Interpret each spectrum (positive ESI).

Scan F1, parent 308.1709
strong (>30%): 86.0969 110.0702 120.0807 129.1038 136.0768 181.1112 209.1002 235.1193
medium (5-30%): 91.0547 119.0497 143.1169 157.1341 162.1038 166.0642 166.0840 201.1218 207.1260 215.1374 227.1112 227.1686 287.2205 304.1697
Fragments with one fitting formula: 110.0702 C5H8N3+, 91.0547 C7H7+, 86.0969 C5H12N+. Possible markers: 110.0702 (histidine immonium), 91.0547 (benzyl or tropylium), 86.0969 (leucine or isoleucine immonium). Formula candidates: C14H22N5O3+, score 0.15. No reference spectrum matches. Observed at 3.3 min.

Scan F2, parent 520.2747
strong (>30%): 120.0799 [C8H10N+] 136.0758 [C8H10NO+] 143.1168 [C7H15N2O+] 203.1021 [C8H15N2O4+] 279.1334 [C14H19N2O4+]
medium (5-30%): 86.0955 [C5H12N+] 129.1015 [C6H13N2O+] 157.1329 [C8H17N2O+] 159.1096 165.0531 [C9H9O3+] 171.1131 [C8H15N2O2+] 182.0795 [C7H10N4O2+•] 184.1080 [C8H14N3O2+] 185.1661 201.1208 217.1340 226.1530 235.1107 [C17H15O+] 239.1083 247.1078 [C13H15N2O3+] 293.1113 [C14H17N2O5+] 350.1706 [C17H24N3O5+]
Tentative composition C25H38N5O7+. A better scan would help confirm this. (p = 0.69). Observed at 3.4 min.

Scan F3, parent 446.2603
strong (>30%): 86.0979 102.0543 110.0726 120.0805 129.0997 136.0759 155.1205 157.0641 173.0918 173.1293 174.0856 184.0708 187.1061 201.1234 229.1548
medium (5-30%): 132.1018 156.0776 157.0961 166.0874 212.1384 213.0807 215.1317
Fragments with one fitting formula: 136.0759 C8H10NO+, 132.1018 C6H14NO2+, 120.0805 C8H10N+, 102.0543 C4H8NO2+. Possible markers: 136.0759 (tyrosine immonium), 120.0805 (phenylalanine immonium). No confident formula. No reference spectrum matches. Observed at 3.3 min.

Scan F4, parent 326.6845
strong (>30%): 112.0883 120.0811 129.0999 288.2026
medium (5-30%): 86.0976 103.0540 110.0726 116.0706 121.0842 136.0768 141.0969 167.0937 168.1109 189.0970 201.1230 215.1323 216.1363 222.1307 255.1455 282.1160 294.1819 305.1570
Fragments with one fitting formula: 120.0811 C8H10N+, 116.0706 C5H10NO2+, 103.0540 C8H7+. Possible markers: 120.0811 (phenylalanine immonium). No confident formula. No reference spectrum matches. Observed at 3.4 min.

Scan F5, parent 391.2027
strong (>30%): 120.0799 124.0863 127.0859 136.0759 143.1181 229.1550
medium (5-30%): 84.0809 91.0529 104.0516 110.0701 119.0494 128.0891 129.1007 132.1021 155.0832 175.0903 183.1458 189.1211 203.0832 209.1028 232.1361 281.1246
Fragments with one fitting formula: 143.1181 C7H15N2O+, 136.0759 C8H10NO+, 132.1021 C6H14NO2+, 124.0863 C6H10N3+, 120.0799 C8H10N+, 110.0701 C5H8N3+, 84.0809 C5H10N+. Possible markers: 136.0759 (tyrosine immonium), 120.0799 (phenylalanine immonium), 84.0809 (lysine or pipecolate immonium). No confident formula. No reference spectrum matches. Observed at 3.3 min.

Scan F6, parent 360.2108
strong (>30%): 86.0970 [C5H12N+] 120.0804 [C8H10N+] 141.1011 [C7H13N2O+] 156.1011 [C8H14NO2+] 201.1233 [C9H17N2O3+] 215.1371
medium (5-30%): 84.0446 [C4H6NO+] 100.0403 110.0266 110.0723 110.0951 [C7H12N+] 121.0801 129.1030 132.0806 [C9H10N+] 136.0759 [C8H10NO+] 138.0927 159.0930 195.1112 [C10H15N2O2+] 202.1259 217.1311 230.0720 235.1182
Ion C16H30N3O6+, likely [M+H]+ of C16H29N3O6; structure open. A better scan would help confirm this. (p = 0.74). Observed at 3.4 min.

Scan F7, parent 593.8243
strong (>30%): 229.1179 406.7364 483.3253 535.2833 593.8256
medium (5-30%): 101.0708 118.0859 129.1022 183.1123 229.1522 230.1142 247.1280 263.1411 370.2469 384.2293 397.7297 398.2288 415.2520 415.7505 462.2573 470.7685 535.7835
Fragments with one fitting formula: 129.1022 C6H13N2O+, 118.0859 C5H12NO2+, 101.0708 C4H9N2O+. No confident formula. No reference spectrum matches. Observed at 3.3 min.

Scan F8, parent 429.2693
strong (>30%): 110.0702 [C5H8N3+] 129.1025 [C6H13N2O+] 136.0745 [C8H10NO+] 173.1311 [C13H17+] 187.1428 [C9H19N2O2+] 201.1237 215.1376 [C10H19N2O3+] 216.1288 229.1183 [C10H17N2O4+] 229.1541 [C11H21N2O3+]
medium (5-30%): 86.0954 [C5H12N+] 120.0779 127.0503 [C5H7N2O2+] 132.1000 141.1035 143.1187 156.0985 157.1338 [C8H17N2O+] 183.1149 186.0905 [C12H12NO+] 227.0969 [C5H15N4O6+] 240.1364
Tentative composition C20H37N4O6+. (p = 0.59). Observed at 3.3 min.

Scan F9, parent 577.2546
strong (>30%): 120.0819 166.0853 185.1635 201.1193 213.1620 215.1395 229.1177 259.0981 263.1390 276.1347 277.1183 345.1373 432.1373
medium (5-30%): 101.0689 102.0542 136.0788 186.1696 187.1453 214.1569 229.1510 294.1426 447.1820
Fragments with one fitting formula: 102.0542 C4H8NO2+. No confident formula. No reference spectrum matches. Observed at 3.3 min.

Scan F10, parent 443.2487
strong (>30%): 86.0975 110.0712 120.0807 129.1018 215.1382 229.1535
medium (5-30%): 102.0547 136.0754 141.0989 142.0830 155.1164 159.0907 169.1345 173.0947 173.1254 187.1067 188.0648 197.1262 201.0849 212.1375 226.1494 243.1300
Fragments with one fitting formula: 159.0907 C10H11N2+, 136.0754 C8H10NO+, 129.1018 C6H13N2O+, 120.0807 C8H10N+, 102.0547 C4H8NO2+. Possible markers: 159.0907 (tryptophan immonium), 120.0807 (phenylalanine immonium). No confident formula. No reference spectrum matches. Observed at 3.3 min.

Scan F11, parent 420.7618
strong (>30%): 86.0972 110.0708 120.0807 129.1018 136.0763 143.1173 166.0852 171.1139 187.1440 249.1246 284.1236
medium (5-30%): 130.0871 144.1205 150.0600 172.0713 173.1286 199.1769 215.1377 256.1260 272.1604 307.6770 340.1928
Fragments with one fitting formula: 129.1018 C6H13N2O+, 120.0807 C8H10N+, 110.0708 C5H8N3+. Possible markers: 120.0807 (phenylalanine immonium), 110.0708 (histidine immonium). No confident formula. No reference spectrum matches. Observed at 3.4 min.

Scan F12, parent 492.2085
strong (>30%): 110.0709 [C5H8N3+] 129.1018 [C6H13N2O+] 136.0762 [C8H10NO+] 166.0862 [C9H12NO2+] 201.1238 263.1366
medium (5-30%): 86.0954 [C5H12N+] 102.0514 115.0871 [C5H11N2O+] 120.0808 [C8H10N+] 169.1353 171.0779 [C10H9N3+•] 184.0714 191.0857 [C15H11+] 197.1293 199.1067 [C9H15N2O3+] 207.1133 215.1401 [C13H17N3+•] 217.0827 225.1684 253.1649 264.1413
Tentative composition C19H34N5O8S+. The call may need more than this one scan. (p = 0.63). Observed at 3.3 min.

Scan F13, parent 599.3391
strong (>30%): 155.0815 [C7H11N2O2+] 284.1231 [C12H18N3O5+] 369.2124 397.2075 [C18H29N4O6+] 486.2555 599.3375 [C27H47N6O9+ (precursor)]
medium (5-30%): 129.1012 [C6H13N2O+] 136.0770 171.1120 [C8H15N2O2+] 183.1479 [C10H19N2O+] 197.1275 [C10H17N2O2+] 215.1366 256.1265 268.1621 299.1714 300.1568 313.1878 370.2091 [C18H30N2O6+•] 398.2112 482.2925 483.2909 [C22H39N6O6+] 487.2577
Ion C27H47N6O9+, likely [M+H]+ of C27H46N6O9; structure open. (p = 0.79). Observed at 3.3 min.

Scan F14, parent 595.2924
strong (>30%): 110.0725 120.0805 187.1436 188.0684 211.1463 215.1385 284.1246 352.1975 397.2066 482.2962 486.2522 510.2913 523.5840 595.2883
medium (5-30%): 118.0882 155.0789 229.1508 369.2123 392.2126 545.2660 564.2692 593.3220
Losses from the precursor: C8H13NO5 to 392.2126. Fragments with one fitting formula: 120.0805 C8H10N+. Possible markers: 120.0805 (phenylalanine immonium). No confident formula. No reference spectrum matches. Observed at 3.4 min.

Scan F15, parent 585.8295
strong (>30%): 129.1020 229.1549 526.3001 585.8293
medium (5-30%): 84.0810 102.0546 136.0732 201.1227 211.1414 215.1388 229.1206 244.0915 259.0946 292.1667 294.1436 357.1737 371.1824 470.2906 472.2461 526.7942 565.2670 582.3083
Fragments with one fitting formula: 129.1020 C6H13N2O+, 102.0546 C4H8NO2+, 84.0810 C5H10N+. Possible markers: 84.0810 (lysine or pipecolate immonium). No confident formula. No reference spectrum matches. Observed at 3.3 min.

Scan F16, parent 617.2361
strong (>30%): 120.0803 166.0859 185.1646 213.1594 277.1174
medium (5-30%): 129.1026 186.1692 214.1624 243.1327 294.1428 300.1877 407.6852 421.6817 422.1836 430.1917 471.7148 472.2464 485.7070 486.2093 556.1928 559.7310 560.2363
Fragments with one fitting formula: 129.1026 C6H13N2O+, 120.0803 C8H10N+. Possible markers: 120.0803 (phenylalanine immonium). Formula candidates: C27H41N2O12S+, score 0.08. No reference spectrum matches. Observed at 3.4 min.

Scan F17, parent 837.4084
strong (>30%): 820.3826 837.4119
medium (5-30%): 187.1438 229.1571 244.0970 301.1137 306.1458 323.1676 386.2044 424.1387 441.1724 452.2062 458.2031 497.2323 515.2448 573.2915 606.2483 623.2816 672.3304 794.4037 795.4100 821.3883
Losses from the precursor: NH3 to 820.3826, HNCO to 794.4037. No confident formula. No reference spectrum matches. Observed at 3.4 min.

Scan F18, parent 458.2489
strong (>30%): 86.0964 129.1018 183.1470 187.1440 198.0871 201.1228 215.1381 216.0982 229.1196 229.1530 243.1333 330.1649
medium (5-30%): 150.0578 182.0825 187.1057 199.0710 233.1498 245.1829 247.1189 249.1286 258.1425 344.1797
Fragments with one fitting formula: 129.1018 C6H13N2O+, 86.0964 C5H12N+. Possible markers: 86.0964 (leucine or isoleucine immonium). No confident formula. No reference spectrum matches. Observed at 3.3 min.

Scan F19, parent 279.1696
strong (>30%): 103.0541 [C8H7+] 120.0797 [C8H10N+]
medium (5-30%): 84.0490 86.0927 104.0562 107.0510 108.0405 110.0714 121.0829 129.9797 138.1261 141.1085 156.0460 156.1012 [C8H14NO2+] 186.0973 193.0902 195.9802 199.0839 203.0894 231.1191 239.1203 247.0919
[M+H]+ of C15H22N2O3; a weak lead is Phenylalanylisoleucine, CCC(C)C(NC(=O)C(N)Cc1ccccc1)C(=O)O or something close to it. Class: Carboxylic acids and derivatives. (p = 0.62). Observed at 3.4 min.
Structure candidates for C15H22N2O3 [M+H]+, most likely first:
  Phenylalanylisoleucine, CCC(C)C(NC(=O)C(N)Cc1ccccc1)C(=O)O: 0.10
  H-Phe-Leu-OH, CC(C)CC(NC(=O)C(N)Cc1ccccc1)C(=O)O: 0.09
  other: 0.81

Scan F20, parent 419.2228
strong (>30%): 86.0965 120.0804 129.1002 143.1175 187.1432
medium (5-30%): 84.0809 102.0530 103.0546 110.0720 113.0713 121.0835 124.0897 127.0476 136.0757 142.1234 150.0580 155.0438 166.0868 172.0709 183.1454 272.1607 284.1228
Fragments with one fitting formula: 172.0709 C6H10N3O3+, 155.0438 C6H7N2O3+, 143.1175 C7H15N2O+, 136.0757 C8H10NO+, 120.0804 C8H10N+, 113.0713 C5H9N2O+, 103.0546 C8H7+, 86.0965 C5H12N+, 84.0809 C5H10N+. Possible markers: 136.0757 (tyrosine immonium), 120.0804 (phenylalanine immonium), 86.0965 (leucine or isoleucine immonium). No confident formula. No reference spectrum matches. Observed at 3.4 min.

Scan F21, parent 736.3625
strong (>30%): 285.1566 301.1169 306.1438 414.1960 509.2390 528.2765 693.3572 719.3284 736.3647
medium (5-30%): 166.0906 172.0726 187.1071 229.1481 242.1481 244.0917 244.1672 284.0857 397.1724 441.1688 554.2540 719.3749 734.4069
Losses from the precursor: HNCO to 693.3572. No confident formula. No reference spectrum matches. Observed at 3.3 min.

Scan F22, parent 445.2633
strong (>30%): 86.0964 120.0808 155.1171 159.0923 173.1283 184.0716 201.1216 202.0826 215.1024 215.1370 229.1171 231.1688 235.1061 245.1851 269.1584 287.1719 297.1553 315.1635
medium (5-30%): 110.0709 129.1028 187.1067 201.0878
Fragments with one fitting formula: 120.0808 C8H10N+, 110.0709 C5H8N3+, 86.0964 C5H12N+. Possible markers: 120.0808 (phenylalanine immonium), 110.0709 (histidine immonium). No confident formula. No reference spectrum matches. Observed at 3.4 min.

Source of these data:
Source: Homo sapiens
Instrument: maXis
Clinical group: cystic fibrosis
Method: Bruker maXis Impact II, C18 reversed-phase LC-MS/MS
Extract: ethyl acetate and methanol
Material: sputum
Study: Longitudinal CF Sputum Samples
Tags: Cystic Fibrosis
